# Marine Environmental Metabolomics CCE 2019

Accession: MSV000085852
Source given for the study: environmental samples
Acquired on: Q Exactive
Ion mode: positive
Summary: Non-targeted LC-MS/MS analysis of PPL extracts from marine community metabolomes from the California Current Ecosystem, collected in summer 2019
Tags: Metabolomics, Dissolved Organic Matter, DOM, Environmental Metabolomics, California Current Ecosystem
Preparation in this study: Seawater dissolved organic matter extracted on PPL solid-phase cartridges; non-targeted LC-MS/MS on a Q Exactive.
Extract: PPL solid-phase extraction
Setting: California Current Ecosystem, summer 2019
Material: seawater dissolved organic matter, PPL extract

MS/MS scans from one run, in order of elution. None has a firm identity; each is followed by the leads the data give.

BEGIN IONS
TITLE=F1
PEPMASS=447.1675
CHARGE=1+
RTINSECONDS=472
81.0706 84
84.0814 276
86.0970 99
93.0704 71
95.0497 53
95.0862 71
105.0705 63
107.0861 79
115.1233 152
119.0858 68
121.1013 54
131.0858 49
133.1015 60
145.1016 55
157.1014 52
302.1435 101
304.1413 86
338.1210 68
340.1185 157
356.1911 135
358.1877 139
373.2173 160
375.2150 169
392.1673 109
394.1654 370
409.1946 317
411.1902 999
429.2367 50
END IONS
Low-mass fragments fit 157.1014 C12H13+, 119.0858 C9H11+, 115.1233 C6H15N2+, 107.0861 C8H11+, 105.0705 C8H9+, 95.0862 C7H11+, 95.0497 C6H7O+, 93.0704 C7H9+, 86.0970 C5H12N+, 84.0814 C5H10N+, 81.0706 C6H9+.

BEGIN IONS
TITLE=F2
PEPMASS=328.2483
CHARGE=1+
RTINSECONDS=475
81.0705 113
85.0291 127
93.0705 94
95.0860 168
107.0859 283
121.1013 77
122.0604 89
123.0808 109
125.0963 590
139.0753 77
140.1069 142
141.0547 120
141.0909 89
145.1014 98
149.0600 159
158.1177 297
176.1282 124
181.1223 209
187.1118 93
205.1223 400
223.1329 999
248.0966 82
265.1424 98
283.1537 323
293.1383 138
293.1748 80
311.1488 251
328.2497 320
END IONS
Ion formula probably C18H34NO4+.
Assigned peaks: 81.0705: C6H9+ | 85.0291: C4H5O2+ | 93.0705: C7H9+ | 95.0860: C7H11+ | 107.0859: C8H11+ | 122.0604: C7H8NO+ | 123.0808: C8H11O+ | 125.0963: C8H13O+ | 139.0753: C8H11O2+ | 140.1069: C8H14NO+ | 141.0547: C7H9O3+ | 141.0909: C8H13O2+ | 149.0600: C9H9O2+ | 158.1177: C8H16NO2+ | 176.1282: C8H18NO3+ | 181.1223: C11H17O2+ | 328.2497: C18H34NO4+ (precursor)

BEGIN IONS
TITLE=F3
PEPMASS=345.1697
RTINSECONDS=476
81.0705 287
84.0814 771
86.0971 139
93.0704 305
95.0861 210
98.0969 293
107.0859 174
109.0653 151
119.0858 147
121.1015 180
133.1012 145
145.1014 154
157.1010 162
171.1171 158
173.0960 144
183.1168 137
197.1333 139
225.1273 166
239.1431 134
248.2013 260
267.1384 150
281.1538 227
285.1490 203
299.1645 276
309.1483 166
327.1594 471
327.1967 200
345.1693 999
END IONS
Losses from the precursor: H2O to 327.1594, CH2O2 to 299.1645, C2H4O2 to 285.1490, CH2O2 + H2O to 281.1538. Low-mass fragments fit 171.1171 C13H15+, 119.0858 C9H11+, 109.0653 C7H9O+, 107.0859 C8H11+, 98.0969 C6H12N+, 95.0861 C7H11+, 93.0704 C7H9+, 86.0971 C5H12N+, 84.0814 C5H10N+, 81.0705 C6H9+.

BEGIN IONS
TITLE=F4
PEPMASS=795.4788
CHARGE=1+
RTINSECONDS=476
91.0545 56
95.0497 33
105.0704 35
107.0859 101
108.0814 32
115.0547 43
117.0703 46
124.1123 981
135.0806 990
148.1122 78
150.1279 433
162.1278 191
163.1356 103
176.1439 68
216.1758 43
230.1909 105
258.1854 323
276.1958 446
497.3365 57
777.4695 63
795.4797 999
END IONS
Low-mass fragments fit 162.1278 C11H16N+, 150.1279 C10H16N+, 148.1122 C10H14N+, 135.0806 C9H11O+, 124.1123 C8H14N+, 107.0859 C8H11+, 91.0545 C7H7+.

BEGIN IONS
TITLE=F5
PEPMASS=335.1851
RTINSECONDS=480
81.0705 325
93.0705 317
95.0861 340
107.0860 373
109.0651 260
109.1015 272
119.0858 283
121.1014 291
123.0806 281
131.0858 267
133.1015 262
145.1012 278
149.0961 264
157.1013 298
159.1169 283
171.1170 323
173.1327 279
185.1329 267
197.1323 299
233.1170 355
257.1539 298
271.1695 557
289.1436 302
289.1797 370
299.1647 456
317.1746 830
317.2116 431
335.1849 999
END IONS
Composition C19H27O5+; not identified further.
Assigned peaks: 81.0705: C6H9+ | 93.0705: C7H9+ | 95.0861: C7H11+ | 107.0860: C8H11+ | 109.0651: C7H9O+ | 109.1015: C8H13+ | 119.0858: C9H11+ | 123.0806: C8H11O+ | 131.0858: C10H11+ | 149.0961: C10H13O+ | 157.1013: C12H13+ | 159.1169: C12H15+ | 171.1170: C13H15+ | 173.1327: C13H17+ | 185.1329: C14H17+ | 197.1323: C15H17+ | 233.1170: C14H17O3+ | 257.1539: C17H21O2+ | 271.1695: C18H23O2+ | 289.1436: C17H21O4+ | 299.1647: C19H23O3+ | 335.1849: C19H27O5+ (precursor)

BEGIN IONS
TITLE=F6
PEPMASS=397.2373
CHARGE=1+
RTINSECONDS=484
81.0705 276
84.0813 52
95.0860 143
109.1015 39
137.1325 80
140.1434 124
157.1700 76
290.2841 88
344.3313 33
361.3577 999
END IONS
Ion formula probably C25H33O4+. A better scan would help confirm this. Some main peaks are unassigned, so the spectrum may be mixed.

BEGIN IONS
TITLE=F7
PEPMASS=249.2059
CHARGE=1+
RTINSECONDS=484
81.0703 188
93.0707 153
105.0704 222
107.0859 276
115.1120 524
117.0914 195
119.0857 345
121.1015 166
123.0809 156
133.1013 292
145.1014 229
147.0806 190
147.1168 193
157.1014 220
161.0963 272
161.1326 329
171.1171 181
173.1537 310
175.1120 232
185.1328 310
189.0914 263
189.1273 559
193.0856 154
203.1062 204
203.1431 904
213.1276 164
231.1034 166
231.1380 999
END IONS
Ion formula probably C13H29O4+. A better scan would help confirm this. Some main peaks are unassigned, so the spectrum may be mixed.

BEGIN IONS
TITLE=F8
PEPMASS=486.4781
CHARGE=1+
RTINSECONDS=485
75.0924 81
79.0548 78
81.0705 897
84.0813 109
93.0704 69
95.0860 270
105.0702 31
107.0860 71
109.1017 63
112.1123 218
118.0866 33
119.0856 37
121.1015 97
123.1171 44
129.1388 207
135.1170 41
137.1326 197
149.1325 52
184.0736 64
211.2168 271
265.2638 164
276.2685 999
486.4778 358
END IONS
Ion C32H60N3+, likely [M+H]+ of C32H59N3; structure open.
Assigned peaks: 75.0924: C3H11N2+ | 79.0548: C6H7+ | 81.0705: C6H9+ | 84.0813: C5H10N+ | 93.0704: C7H9+ | 95.0860: C7H11+ | 107.0860: C8H11+ | 109.1017: C8H13+ | 112.1123: C7H14N+ | 123.1171: C9H15+ | 129.1388: C7H17N2+ | 135.1170: C10H15+ | 137.1326: C10H17+ | 149.1325: C11H17+ | 211.2168: C13H27N2+ | 265.2638: C17H33N2+ | 276.2685: C19H34N+ | 486.4778: C32H60N3+ (precursor)
Possible structures for C32H59N3 [M+H]+ (probability): 7% CC(C)=CCCC(C)=CCCC(C)=CCNCCCCNCCCNCC=C(C)CCC=C(C)C (in silico) | 3% CC(C)=CCCC(C)=CCCC(C)=CCNCCCCN(CC=C(C)CCC=C(C)C)CCCN (in silico) | 90% not listed
